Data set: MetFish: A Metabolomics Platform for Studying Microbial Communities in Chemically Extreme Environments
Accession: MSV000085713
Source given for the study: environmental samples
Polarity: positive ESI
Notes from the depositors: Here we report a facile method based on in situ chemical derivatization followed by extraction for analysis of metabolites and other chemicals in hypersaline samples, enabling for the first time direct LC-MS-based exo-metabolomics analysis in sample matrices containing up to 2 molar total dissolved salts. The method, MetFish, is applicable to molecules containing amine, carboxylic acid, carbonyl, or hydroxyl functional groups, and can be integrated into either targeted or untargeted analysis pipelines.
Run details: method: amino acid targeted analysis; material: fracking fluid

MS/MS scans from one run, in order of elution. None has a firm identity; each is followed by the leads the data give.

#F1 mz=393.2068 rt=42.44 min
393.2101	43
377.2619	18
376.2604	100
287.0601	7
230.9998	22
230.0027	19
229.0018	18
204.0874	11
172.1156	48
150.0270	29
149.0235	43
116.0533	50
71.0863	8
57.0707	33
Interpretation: Best ion formula, uncertain: C18H37N2OS3+. This scan alone may not settle the call.

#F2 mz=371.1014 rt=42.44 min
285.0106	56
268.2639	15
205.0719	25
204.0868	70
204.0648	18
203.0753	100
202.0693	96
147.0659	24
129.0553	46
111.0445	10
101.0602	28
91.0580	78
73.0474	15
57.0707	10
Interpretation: By mass alone: 129.0553 C6H9O3+, 111.0445 C6H7O2+, 101.0602 C5H9O2+, 57.0707 C4H9+. No formula scored well. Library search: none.

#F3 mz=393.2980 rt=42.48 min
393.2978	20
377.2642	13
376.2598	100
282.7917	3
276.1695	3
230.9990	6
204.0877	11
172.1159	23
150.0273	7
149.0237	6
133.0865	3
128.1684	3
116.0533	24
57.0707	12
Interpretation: The ion is C22H42NaO4+. Another ion of the same compound would help confirm this.

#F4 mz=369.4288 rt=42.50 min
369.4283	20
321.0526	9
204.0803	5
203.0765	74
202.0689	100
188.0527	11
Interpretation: Best ion formula, uncertain: C25H54N+. The selected precursor is its M+1 isotope peak.

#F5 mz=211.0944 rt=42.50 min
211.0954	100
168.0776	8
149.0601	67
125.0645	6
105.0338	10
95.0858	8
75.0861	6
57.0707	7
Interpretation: By mass alone: 168.0776 C7H10N3O2+, 95.0858 C7H11+, 57.0707 C4H9+. Ranked ion formulas (unconfirmed): C9H16NaO4+, score 0.10. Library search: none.

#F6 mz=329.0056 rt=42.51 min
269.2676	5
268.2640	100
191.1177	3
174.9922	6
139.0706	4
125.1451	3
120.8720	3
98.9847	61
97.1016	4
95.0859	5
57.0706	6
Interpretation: By mass alone: 95.0859 C7H11+, 57.0706 C4H9+. No formula scored well. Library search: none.

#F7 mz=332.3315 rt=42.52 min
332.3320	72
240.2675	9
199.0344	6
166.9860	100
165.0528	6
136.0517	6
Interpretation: Best ion formula, uncertain: C23H42N+.

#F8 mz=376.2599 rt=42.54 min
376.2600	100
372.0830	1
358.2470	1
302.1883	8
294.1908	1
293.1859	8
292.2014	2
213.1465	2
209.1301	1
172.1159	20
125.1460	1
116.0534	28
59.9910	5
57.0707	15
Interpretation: The ion is C21H34N3O3+. This scan alone may not settle the call.

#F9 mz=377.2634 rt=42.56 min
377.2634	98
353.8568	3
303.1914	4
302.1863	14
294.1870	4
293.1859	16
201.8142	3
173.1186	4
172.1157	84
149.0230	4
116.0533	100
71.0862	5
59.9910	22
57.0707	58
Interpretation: Best ion formula, uncertain: C21H34N3O3+. The selected precursor is its M+1 isotope peak.

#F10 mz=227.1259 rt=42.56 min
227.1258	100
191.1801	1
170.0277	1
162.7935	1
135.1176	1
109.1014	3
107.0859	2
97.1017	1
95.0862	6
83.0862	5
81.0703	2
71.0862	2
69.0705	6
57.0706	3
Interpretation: By mass alone: 97.1017 C7H13+, 83.0862 C6H11+, 71.0862 C5H11+, 69.0705 C5H9+, 57.0706 C4H9+. Ranked ion formulas (unconfirmed): C10H20NaO4+, score 0.21. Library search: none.

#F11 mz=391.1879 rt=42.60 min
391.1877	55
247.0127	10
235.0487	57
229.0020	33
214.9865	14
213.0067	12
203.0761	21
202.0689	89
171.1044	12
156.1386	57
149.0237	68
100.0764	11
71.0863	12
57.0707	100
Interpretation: Reads as metal adduct ion. Estimated probability 0.58.

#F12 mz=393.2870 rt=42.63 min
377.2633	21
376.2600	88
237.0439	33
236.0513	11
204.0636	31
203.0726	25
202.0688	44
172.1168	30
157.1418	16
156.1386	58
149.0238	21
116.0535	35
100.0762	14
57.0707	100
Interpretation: Best ion formula, uncertain: C21H37N4O3+. Estimated probability 0.59.
Structure candidates for C21H33N3O3 [M+NH4]+, most likely first: 0.10 CC(C)(C)C(=O)Nc1cc(NC(=O)C(C)(C)C)cc(NC(=O)C(C)(C)C)c1; 0.90 not listed
Fragment ions: 57.0707 = C4H9+; 100.0762 = C5H10NO+; 149.0238 = C8H5O3+; 156.1386 = C9H18NO+; 376.2600 = C21H34N3O3+ (loss of NH3)

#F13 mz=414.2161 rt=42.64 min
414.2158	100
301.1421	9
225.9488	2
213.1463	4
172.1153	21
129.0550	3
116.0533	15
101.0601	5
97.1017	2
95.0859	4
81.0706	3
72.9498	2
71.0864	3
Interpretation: By mass alone: 101.0601 C5H9O2+, 97.1017 C7H13+, 95.0859 C7H11+, 81.0706 C6H9+, 71.0864 C5H11+. No formula scored well. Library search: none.

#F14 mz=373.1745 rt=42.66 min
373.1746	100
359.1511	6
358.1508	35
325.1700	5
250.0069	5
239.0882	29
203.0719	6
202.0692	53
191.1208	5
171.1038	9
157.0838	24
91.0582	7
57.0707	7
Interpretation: [M+H]+ of C24H24N2S; best candidate, uncertain: CN(C)c1ccc(Sc2ccc(N(C)C)c3ccccc23)c2ccccc12. This scan alone may not settle the call. Estimated probability 0.58.
Structure candidates for C24H24N2S [M+H]+, most likely first: 0.58 CN(C)c1ccc(Sc2ccc(N(C)C)c3ccccc23)c2ccccc12; 0.42 not listed
Fragment ions: 57.0707 = C4H9+; 91.0582 = C4H11S+; 202.0692 = C12H12NS+ (loss of C12H13N); 358.1508 = C23H22N2S+•; 373.1746 = precursor

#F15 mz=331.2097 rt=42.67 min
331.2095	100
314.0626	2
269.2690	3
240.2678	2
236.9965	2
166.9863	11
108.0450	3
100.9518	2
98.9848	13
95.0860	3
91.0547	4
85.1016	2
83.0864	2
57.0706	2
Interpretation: By mass alone: 108.0450 C6H6NO+, 95.0860 C7H11+, 91.0547 C7H7+, 85.1016 C6H13+, 83.0864 C6H11+, 57.0706 C4H9+. Commonly read as 91.0547 (benzyl or tropylium), though other structures fit. No formula scored well. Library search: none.

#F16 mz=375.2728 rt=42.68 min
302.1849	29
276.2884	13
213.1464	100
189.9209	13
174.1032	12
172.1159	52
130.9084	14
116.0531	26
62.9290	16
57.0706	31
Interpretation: By mass alone: 57.0706 C4H9+. No formula scored well. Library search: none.

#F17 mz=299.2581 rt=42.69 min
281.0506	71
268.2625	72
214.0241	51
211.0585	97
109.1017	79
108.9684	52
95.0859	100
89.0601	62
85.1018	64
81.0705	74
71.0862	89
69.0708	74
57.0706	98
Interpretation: C18H35O3+; most likely C18H34O3 as [M+H]+. No structure assigned. Estimated probability 0.74.
Fragment ions: 57.0706 = C4H9+; 69.0708 = C5H9+; 71.0862 = C5H11+; 81.0705 = C6H9+; 85.1018 = C6H13+; 95.0859 = C7H11+; 109.1017 = C8H13+ (loss of C10H22O3)

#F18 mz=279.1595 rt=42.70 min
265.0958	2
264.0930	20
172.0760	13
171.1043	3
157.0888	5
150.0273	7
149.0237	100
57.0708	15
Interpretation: [M+H]+ of C16H22O4; a weak lead is Dibutyl phthalate, CCCCOC(=O)c1ccccc1C(=O)OCCCC or something close to it. Estimated probability 0.56.
Structure candidates for C16H22O4 [M+H]+, most likely first: 0.56 Dibutyl phthalate, CCCCOC(=O)c1ccccc1C(=O)OCCCC; 0.12 Diisobutyl phthalate, CC(C)COC(=O)c1ccccc1C(=O)OCC(C)C; 0.04 MEHP, CCCCC(CC)COC(=O)c1ccccc1C(=O)O; 0.03 Octyl hydrogen phthalate, CCCCCCCCOC(=O)c1ccccc1C(=O)O; 0.25 not listed
Fragment ions: 57.0708 = C4H9+; 149.0237 = C8H5O3+ (loss of C8H18O)

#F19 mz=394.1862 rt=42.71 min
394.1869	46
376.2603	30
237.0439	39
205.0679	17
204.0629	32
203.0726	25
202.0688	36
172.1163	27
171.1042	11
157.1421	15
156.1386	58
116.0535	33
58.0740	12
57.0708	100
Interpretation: By mass alone: 57.0708 C4H9+. No formula scored well. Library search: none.

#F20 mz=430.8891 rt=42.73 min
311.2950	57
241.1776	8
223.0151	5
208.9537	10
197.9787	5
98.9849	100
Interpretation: Reads as inorganic or metal-containing ion. Estimated probability 0.80.

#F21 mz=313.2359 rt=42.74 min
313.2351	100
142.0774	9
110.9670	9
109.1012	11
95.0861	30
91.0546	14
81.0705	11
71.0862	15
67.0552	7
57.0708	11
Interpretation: By mass alone: 109.1012 C8H13+, 95.0861 C7H11+, 91.0546 C7H7+, 81.0705 C6H9+, 71.0862 C5H11+, 67.0552 C5H7+, 57.0708 C4H9+. Commonly read as 91.0546 (benzyl or tropylium), though other structures fit. No formula scored well. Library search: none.

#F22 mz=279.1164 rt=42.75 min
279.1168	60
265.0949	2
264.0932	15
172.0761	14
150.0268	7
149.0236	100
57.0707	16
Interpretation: C14H19N2O2S+; most likely C14H18N2O2S as [M+H]+. No structure assigned.

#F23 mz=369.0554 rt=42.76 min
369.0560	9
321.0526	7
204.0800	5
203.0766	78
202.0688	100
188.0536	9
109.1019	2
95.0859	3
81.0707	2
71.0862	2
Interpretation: C19H17N2S3+; most likely C19H16N2S3 as [M+H]+. No structure assigned. Class: Benzothiazoles. Estimated probability 0.77.
Fragment ions: 188.0536 = C11H10NS+ (loss of C8H7NS2); 202.0688 = C12H12NS+ (loss of C7H5NS2); 203.0766 = C12H13NS+•; 321.0526 = C18H13N2S2+ (loss of CH4S); 369.0560 = precursor

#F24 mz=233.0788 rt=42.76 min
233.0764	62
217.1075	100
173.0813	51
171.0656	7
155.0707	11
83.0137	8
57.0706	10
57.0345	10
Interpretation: By mass alone: 83.0137 C4H3O2+, 57.0706 C4H9+. No formula scored well. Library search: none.

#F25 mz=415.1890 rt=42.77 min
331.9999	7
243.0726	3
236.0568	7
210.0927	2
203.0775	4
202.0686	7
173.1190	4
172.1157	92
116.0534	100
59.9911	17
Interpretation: C18H36N2NaOS3+; most likely C18H36N2OS3 as [M+Na]+. No structure assigned. Another ion of the same compound would help confirm this. Estimated probability 0.78.
Fragment ions: 59.9911 = CH2NS+; 116.0534 = C5H10NS+; 172.1157 = C9H18NS+

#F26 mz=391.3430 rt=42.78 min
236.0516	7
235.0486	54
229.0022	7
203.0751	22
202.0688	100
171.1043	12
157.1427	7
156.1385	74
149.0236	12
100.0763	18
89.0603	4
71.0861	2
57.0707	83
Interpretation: By mass alone: 100.0763 C5H10NO+, 57.0707 C4H9+. No formula scored well. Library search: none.

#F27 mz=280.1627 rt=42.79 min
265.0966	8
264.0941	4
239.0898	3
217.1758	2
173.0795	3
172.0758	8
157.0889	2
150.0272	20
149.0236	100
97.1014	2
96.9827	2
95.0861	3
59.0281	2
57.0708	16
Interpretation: C16H23O4+; most likely C16H22O4 as [M+H]+. No structure assigned. The selected precursor is its M+1 isotope peak. Estimated probability 0.91.

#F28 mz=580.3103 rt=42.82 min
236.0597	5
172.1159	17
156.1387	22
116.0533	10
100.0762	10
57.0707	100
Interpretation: By mass alone: 100.0762 C5H10NO+, 57.0707 C4H9+. No formula scored well. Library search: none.

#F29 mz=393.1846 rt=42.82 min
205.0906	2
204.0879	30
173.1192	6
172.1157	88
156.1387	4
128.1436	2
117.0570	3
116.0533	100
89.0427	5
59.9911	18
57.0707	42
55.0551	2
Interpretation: By mass alone: 57.0707 C4H9+. Ranked ion formulas (unconfirmed): C20H29N2O4S+, score 0.50. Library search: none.
